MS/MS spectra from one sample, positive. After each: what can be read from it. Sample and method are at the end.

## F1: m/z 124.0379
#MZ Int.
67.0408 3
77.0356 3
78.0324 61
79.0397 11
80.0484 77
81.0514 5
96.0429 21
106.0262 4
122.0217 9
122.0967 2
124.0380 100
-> Neutral losses: CO to 96.0429, CO2 to 80.0484, CH2O2 to 78.0324. Small ions: 80.0484 C5H6N+, 78.0324 C5H4N+. tR 0.3 min.

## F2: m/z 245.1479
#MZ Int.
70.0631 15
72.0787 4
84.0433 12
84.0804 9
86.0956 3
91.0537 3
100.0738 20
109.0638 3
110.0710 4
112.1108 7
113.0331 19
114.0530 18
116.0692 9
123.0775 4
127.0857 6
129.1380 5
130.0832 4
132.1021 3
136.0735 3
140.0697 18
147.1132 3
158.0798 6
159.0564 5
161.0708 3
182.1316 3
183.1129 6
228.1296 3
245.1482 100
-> The ion is C11H21N2O4+. Estimated probability 0.92. tR 0.3 min.
Fragment ions: 245.1482 = precursor | 158.0798 = C7H12NO3+ | 140.0697 = C7H10NO2+ | 129.1380 = C7H17N2+ | 127.0857 = C6H11N2O+ | 116.0692 = C5H10NO2+ | 114.0530 = C5H8NO2+ | 113.0331 = C4H5N2O2+ | 112.1108 = C7H14N+ | 109.0638 = C7H9O+ | 91.0537 = C7H7+ | 86.0956 = C5H12N+ | 84.0804 = C5H10N+ | 84.0433 = C4H6NO+

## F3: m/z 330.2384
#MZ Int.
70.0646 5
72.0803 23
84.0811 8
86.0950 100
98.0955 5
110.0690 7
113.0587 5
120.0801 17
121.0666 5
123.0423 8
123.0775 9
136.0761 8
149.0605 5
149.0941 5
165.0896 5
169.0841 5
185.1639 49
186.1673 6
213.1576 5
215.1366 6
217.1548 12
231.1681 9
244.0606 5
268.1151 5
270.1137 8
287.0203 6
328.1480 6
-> Likely formula C16H31N3O4 ([M+H]+, ion C16H32N3O4+). Estimated probability 0.95. tR 3.3 min.
Candidates for C16H31N3O4 [M+H]+, with the chance of each: 11% Leu-Val-Val, CC(C)CC(N)C(=O)NC(C(=O)NC(C(=O)O)C(C)C)C(C)C | 5% Ile-Val-Val, CCC(C)C(N)C(=O)NC(C(=O)NC(C(=O)O)C(C)C)C(C)C | 5% Val-Ile-Val, CCC(C)C(NC(=O)C(N)C(C)C)C(=O)NC(C(=O)O)C(C)C | 3% Val-Leu-Val, CC(C)CC(NC(=O)C(N)C(C)C)C(=O)NC(C(=O)O)C(C)C | 76% something else
Fragment ions: 231.1681 = C11H23N2O3+ | 217.1548 = C13H19N3+• | 215.1366 = C10H19N2O3+ | 213.1576 = C11H21N2O2+ | 185.1639 = C10H21N2O+ | 169.0841 = C9H13O3+ | 165.0896 = C10H13O2+ | 149.0941 = C10H13O+ | 120.0801 = C8H10N+ | 113.0587 = C6H9O2+ | 98.0955 = C6H12N+ | 86.0950 = C5H12N+ | 72.0803 = C4H10N+ | 70.0646 = C4H8N+

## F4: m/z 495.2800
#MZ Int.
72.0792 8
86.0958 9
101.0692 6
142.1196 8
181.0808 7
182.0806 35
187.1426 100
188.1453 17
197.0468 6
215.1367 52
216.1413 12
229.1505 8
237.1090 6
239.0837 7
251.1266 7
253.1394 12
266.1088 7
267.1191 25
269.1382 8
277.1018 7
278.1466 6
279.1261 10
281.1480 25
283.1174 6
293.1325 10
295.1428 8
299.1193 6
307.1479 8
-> Best ion formula, uncertain: C24H39N4O7+. Estimated probability 0.77. tR 3.4 min.
Fragment ions: 307.1479 = C12H23N2O7+ | 293.1325 = C11H21N2O7+ | 281.1480 = C14H21N2O4+ | 279.1261 = C9H19N4O6+ | 278.1466 = C14H20N3O3+ | 277.1018 = C10H17N2O7+ | 269.1382 = C15H17N4O+ | 253.1394 = C12H19N3O3+• | 239.0837 = C19H11+ | 215.1367 = C10H19N2O3+ | 187.1426 = C9H19N2O2+ | 182.0806 = C9H12NO3+ | 101.0692 = C4H9N2O+ | 86.0958 = C5H12N+ | 72.0792 = C4H10N+

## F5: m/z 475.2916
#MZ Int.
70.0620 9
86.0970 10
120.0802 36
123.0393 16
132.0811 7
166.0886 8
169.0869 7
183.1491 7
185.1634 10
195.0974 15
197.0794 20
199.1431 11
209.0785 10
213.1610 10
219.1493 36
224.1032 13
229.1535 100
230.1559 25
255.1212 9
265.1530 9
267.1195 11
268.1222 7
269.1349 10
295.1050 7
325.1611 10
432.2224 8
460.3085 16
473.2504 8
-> Best ion formula, uncertain: C25H39N4O5+. A better scan would help confirm this. Estimated probability 0.66. tR 4.2 min.
Fragment ions: 267.1195 = C14H19O5+ | 265.1530 = C14H21N2O3+ | 229.1535 = C11H21N2O3+ | 213.1610 = C16H21+ | 199.1431 = C10H19N2O2+ | 185.1634 = C10H21N2O+ | 120.0802 = C8H10N+

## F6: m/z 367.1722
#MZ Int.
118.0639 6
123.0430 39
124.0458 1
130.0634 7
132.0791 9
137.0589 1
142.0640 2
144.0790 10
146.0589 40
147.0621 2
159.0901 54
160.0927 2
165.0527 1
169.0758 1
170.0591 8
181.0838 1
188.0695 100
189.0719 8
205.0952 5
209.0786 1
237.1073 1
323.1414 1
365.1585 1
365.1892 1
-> Best ion formula, uncertain: C17H28NaO7+. The call may need more than this one scan. tR 4.3 min.

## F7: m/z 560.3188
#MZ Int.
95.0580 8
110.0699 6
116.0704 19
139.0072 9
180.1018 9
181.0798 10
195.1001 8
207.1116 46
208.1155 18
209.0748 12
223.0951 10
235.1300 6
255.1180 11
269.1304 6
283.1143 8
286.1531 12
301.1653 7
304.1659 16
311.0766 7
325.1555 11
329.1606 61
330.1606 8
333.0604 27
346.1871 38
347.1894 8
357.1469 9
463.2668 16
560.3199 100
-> Small ions: 116.0704 C5H10NO2+, 110.0699 C5H8N3+. tR 4.4 min.

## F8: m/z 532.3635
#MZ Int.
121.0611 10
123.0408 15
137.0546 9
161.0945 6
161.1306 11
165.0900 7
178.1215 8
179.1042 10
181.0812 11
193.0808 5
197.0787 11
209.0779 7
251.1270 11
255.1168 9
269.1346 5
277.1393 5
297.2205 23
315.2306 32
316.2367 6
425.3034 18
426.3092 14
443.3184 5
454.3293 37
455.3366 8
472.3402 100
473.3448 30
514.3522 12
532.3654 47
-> Neutral losses: C2H4O2 to 472.3402. Small ions: 161.1306 C12H17+. tR 5.5 min.

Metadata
Organism listed for the study: Homo sapiens
Instrument: maXis
Preparation in this study: Ethanol extraction of food, fecal and plasma samples; C18 reversed-phase UHPLC, positive polarity, Bruker maXis Impact qTOF LC-MS/MS.
Sample: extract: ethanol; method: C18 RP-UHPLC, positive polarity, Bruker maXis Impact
Data set: CIAO C18-LC-MS/MS Positive Polarity
